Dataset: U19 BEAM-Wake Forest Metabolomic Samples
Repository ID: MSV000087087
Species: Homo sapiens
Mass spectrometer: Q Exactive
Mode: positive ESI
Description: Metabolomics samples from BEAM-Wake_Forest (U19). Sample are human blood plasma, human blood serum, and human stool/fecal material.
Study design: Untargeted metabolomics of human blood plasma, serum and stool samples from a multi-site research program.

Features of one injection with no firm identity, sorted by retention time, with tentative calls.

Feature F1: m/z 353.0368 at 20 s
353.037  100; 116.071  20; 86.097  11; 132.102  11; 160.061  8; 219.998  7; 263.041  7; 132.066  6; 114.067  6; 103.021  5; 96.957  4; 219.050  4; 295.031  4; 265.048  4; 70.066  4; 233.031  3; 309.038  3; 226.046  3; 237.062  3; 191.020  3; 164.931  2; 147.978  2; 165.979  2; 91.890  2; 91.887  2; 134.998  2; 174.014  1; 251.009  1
By mass alone: 160.061 C6H10NO4+, 132.102 C6H14NO2+, 132.066 C5H10NO3+, 116.071 C5H10NO2+, 114.067 C4H8N3O+, 86.097 C5H12N+, 70.066 C4H8N+. Possible markers: 86.097 (leucine or isoleucine immonium), 70.066 (proline immonium).

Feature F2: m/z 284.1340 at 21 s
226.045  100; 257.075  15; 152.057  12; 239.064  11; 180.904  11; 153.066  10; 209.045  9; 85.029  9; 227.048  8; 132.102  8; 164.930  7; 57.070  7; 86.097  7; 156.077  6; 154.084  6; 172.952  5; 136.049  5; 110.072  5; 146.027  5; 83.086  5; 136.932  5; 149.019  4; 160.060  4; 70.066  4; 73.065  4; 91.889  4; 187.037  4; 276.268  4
Best ion formula, uncertain: C10H22NO8+. Another ion of the same compound would help confirm this. Much of the strong signal is not assigned to this ion.

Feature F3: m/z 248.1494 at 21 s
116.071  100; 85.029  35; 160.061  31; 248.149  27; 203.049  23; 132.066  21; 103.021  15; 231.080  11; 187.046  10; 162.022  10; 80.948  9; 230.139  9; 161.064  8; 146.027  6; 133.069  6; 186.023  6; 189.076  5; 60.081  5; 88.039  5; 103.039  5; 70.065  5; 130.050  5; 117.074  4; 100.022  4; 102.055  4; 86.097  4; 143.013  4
Tentatively the lipid CAR 4:0;O (C11H21NO5, [M+H]+).
Assigned peaks: 60.081 C3H10N+; 70.065 C4H8N+; 85.029 C4H5O2+; 86.097 C5H12N+; 88.039 C3H6NO2+; 102.055 C4H8NO2+; 103.039 C4H7O3+; 116.071 C5H10NO2+; 130.050 C5H8NO3+; 132.066 C5H10NO3+; 160.061 C6H10NO4+ (C5H12O lost); 189.076 C8H13O5+ (C3H9N lost); 230.139 C11H20NO4+ (H2O lost); 248.149 C11H22NO5+ precursor

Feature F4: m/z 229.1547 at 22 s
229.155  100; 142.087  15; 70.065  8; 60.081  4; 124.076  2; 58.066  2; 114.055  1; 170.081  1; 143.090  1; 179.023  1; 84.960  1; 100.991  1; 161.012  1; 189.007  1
Likely Tmap, CC(C(=O)N1CCCC1C(=O)[O-])[N+](C)(C)C (C11H21N2O3, [M]+). Class: Carboxylic acids and derivatives.
Ranked candidates for C11H20N2O3 [M]+: Tmap, CC(C(=O)N1CCCC1C(=O)[O-])[N+](C)(C)C, p=0.70; something else, p=0.30
Assigned peaks: 58.066 C3H8N+; 60.081 C3H10N+ protonated trimethylamine; 70.065 C4H8N+ pyrrolinium (proline/pyrrolidine immonium); 114.055 C5H8NO2+; 124.076 C7H10NO+; 142.087 C7H12NO2+ (C4H9NO lost); 170.081 C8H12NO3+ (C3H9N lost); 229.155 C11H21N2O3+ precursor

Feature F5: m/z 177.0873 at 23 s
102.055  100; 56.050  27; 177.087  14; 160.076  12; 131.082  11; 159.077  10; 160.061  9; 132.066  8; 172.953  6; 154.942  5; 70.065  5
Likely Ethylenediaminediacetic acid, O=C(O)CNCCNCC(=O)O (C6H12N2O4, [M+H]+).
Ranked candidates for C6H12N2O4 [M+H]+: Ethylenediaminediacetic acid, O=C(O)CNCCNCC(=O)O, p=0.70; 2-[2-aminoethyl(carboxymethyl)amino]acetic acid, NCCN(CC(=O)O)CC(=O)O, p=0.11; something else, p=0.19
Assigned peaks: 56.050 C3H6N+; 70.065 C4H8N+; 102.055 C4H8NO2+ from *CCNCC(=O)O; 131.082 C5H11N2O2+ (CH2O2 lost); 132.066 C5H10NO3+ (CH3NO lost); 159.077 C6H11N2O3+ (H2O lost); 160.061 C6H10NO4+ (NH3 lost); 177.087 C6H13N2O4+ precursor

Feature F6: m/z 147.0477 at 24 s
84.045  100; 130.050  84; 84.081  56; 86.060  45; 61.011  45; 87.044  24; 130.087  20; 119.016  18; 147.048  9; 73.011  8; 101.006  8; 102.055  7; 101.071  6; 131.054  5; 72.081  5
Losses from the precursor: C2H4 to 119.016. By mass alone: 101.071 C4H9N2O+, 87.044 C4H7O2+, 86.060 C4H8NO+, 84.045 C4H6NO+. Possible markers: 84.045 (glutamate or glutamine fragment).

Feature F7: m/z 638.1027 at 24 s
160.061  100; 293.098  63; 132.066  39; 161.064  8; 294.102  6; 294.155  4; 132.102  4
By mass alone: 160.061 C6H10NO4+, 132.066 C5H10NO3+.

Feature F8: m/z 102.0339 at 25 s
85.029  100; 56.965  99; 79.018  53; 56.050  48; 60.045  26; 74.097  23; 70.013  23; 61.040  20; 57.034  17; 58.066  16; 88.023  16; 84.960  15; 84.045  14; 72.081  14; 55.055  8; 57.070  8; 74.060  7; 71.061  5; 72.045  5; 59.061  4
No annotation.

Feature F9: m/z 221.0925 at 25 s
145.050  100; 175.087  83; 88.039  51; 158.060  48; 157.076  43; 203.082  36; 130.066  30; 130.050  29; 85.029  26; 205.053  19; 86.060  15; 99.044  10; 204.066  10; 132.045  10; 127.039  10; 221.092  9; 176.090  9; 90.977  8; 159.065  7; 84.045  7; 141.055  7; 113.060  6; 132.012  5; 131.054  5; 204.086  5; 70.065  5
Ion C11H13N2O3+, likely [M+H]+ of C11H12N2O3; structure open.
Ranked candidates for C11H12N2O3 [M+H]+: Oxindolylalanine, NC(CC1C(=O)Nc2ccccc21)C(=O)O, p=0.33; O=C(O)C1CC2(O)c3ccccc3NC2N1, p=0.12; O=CC1CC2(O)c3ccccc3NC2(O)N1, p=0.05; something else, p=0.50
Assigned peaks: 70.065 C4H8N+; 84.045 C4H6NO+; 85.029 C4H5O2+; 86.060 C4H8NO+; 88.039 C3H6NO2+; 99.044 C5H7O2+; 113.060 C6H9O2+; 127.039 C6H7O3+ (C5H6N2 lost); 130.050 C5H8NO3+ (C6H5N lost); 130.066 C9H8N+ (C2H5NO3 lost); 132.045 C8H6NO+ (C3H7NO2 lost); 141.055 C7H9O3+ (C4H4N2 lost); 157.076 C10H9N2+ (CH2O2 + H2O lost); 158.060 C10H8NO+ (CH5NO2 lost); 175.087 C10H11N2O+ (CH2O2 lost); 203.082 C11H11N2O2+ (H2O lost); 204.066 C11H10NO3+ (NH3 lost); 221.092 C11H13N2O3+ precursor

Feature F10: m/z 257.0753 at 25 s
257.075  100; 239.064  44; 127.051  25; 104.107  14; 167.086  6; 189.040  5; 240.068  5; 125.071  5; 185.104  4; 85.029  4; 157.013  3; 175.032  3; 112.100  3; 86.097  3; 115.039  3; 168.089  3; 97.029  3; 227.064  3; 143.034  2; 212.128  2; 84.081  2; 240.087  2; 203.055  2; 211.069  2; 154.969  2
Tentatively Ethylenediaminetriacetic acid, O=C(O)CNCCN(CC(=O)O)CC(=O)O (C8H14N2O6, [M+Na]+). Class: Carboxylic acids and derivatives.
Ranked candidates for C8H14N2O6 [M+Na]+: Ethylenediaminetriacetic acid, O=C(O)CNCCN(CC(=O)O)CC(=O)O, p=0.54; something else, p=0.46
Assigned peaks: 84.081 C5H10N+; 85.029 C4H5O2+; 86.097 C5H12N+; 97.029 C5H5O2+; 104.107 C5H14NO+; 115.039 C5H7O3+; 125.071 C6H9N2O+; 127.051 C5H7N2O2+; 143.034 C6H7O4+; 154.969 C2N2NaO5+; 157.013 C6H5O5+; 189.040 C7H9O6+ (CH5N2Na lost); 203.055 C8H11O6+ (H3N2Na lost); 211.069 C7H12N2NaO4+ (CH2O2 lost); 227.064 C7H12N2NaO5+ (CH2O lost); 239.064 C8H12N2NaO5+ (H2O lost); 257.075 C8H14N2NaO6+ precursor

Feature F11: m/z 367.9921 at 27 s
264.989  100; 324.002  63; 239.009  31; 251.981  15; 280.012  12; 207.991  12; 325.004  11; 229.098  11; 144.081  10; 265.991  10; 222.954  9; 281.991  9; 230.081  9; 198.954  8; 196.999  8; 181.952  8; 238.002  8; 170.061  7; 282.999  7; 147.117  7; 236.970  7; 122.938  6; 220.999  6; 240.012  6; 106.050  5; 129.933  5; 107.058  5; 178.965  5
Likely metal adduct ion.

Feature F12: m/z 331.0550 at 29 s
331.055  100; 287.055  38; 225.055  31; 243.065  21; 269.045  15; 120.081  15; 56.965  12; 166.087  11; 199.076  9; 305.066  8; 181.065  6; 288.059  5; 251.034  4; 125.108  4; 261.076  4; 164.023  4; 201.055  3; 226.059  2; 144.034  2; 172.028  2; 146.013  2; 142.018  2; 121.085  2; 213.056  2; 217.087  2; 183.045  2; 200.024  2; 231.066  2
By mass alone: 125.108 C7H13N2+, 120.081 C8H10N+. Possible markers: 120.081 (phenylalanine immonium).

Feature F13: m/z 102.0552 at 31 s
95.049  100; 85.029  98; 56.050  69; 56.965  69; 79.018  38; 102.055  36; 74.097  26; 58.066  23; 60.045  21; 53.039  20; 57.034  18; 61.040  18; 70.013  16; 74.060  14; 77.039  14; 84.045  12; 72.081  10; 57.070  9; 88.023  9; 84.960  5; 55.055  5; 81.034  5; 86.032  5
Composition C4H8NO2+; not identified further. Possibly formed in the source.

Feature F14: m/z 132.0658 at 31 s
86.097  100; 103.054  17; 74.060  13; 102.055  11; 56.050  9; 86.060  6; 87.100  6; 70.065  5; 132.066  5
Best ion formula, uncertain: C5H10NO3+. Possibly formed in the source. Much of the strong signal is not assigned to this ion.

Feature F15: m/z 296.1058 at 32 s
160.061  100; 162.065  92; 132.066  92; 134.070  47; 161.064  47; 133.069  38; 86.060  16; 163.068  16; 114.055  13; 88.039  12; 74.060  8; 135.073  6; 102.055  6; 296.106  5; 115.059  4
By mass alone: 132.066 C5H10NO3+, 114.055 C5H8NO2+, 102.055 C4H8NO2+, 88.039 C3H6NO2+, 86.060 C4H8NO+, 74.060 C3H8NO+.

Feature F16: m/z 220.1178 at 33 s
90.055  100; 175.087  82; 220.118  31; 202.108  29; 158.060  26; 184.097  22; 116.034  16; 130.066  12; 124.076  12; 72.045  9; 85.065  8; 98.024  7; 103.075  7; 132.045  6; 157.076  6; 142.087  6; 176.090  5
Likely pantothenic acid, CC(C)(CO)C(O)C(=O)NCCC(=O)O (C9H17NO5, [M+H]+).
Ranked candidates for C9H17NO5 [M+H]+: pantothenic acid, CC(C)(CO)C(O)C(=O)NCCC(=O)O, p=0.88; something else, p=0.12
Assigned peaks: 72.045 C3H6NO+; 85.065 C5H9O+; 90.055 C3H8NO2+; 98.024 C4H4NO2+; 103.075 C5H11O2+ from *C(O)C(C)(C)CO; 116.034 C4H6NO3+ from *C(=O)NCCC(=O)O; 124.076 C7H10NO+ (C2H8O4 lost); 130.066 C9H8N+ (H10O5 lost); 132.045 C8H6NO+ (CH12O4 lost); 142.087 C7H12NO2+ (C2H6O3 lost); 184.097 C9H14NO3+ (2 H2O lost); 202.108 C9H16NO4+ (H2O lost); 220.118 C9H18NO5+ precursor

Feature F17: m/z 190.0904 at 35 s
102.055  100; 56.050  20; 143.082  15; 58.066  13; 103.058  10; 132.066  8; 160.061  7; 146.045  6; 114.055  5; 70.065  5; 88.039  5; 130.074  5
Tentatively 2-[3-(carboxymethyl)imidazolidin-1-yl]acetic acid, O=C(O)CN1CCN(CC(=O)O)C1 (C7H12N2O4, [M+H]+). The selected precursor is its M+1 isotope peak.

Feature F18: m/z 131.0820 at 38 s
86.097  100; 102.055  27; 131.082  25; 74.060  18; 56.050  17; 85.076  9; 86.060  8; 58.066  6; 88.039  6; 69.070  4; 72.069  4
Ion C5H11N2O2+, likely [M+H]+ of C5H10N2O2; structure open. Much of the strong signal is not assigned to this ion.

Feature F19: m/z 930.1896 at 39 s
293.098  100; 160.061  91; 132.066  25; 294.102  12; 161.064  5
By mass alone: 160.061 C6H10NO4+, 132.066 C5H10NO3+.
